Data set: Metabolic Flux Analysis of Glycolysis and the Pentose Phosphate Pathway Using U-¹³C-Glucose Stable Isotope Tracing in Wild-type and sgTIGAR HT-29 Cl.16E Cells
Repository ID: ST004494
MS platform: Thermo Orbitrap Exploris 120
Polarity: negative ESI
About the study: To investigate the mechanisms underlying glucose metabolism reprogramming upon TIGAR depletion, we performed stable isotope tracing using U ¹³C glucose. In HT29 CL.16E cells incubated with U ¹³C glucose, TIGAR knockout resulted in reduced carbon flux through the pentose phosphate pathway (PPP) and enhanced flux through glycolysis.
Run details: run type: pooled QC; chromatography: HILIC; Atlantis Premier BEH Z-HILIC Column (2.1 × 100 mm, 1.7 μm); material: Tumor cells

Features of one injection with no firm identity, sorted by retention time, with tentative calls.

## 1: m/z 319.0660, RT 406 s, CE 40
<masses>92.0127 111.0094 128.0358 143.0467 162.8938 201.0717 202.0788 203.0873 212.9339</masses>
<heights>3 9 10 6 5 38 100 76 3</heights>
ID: By mass alone: 143.0467 C5H7N2O3-, 128.0358 C5H6NO3-. Formula: undetermined. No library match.

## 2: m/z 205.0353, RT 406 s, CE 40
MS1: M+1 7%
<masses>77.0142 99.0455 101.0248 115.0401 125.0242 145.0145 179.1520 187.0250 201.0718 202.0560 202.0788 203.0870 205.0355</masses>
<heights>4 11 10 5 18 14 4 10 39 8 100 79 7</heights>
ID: Ion formula C7H9O7-; adduct and structure open. Some main peaks are unassigned, so the spectrum may be mixed.

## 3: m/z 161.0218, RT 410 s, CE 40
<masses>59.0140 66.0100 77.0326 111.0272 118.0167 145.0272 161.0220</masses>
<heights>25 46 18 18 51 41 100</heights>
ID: Ion C5HN6O-, likely [M-H]- of C5H2N6O; structure open. The spectrum may be mixed.
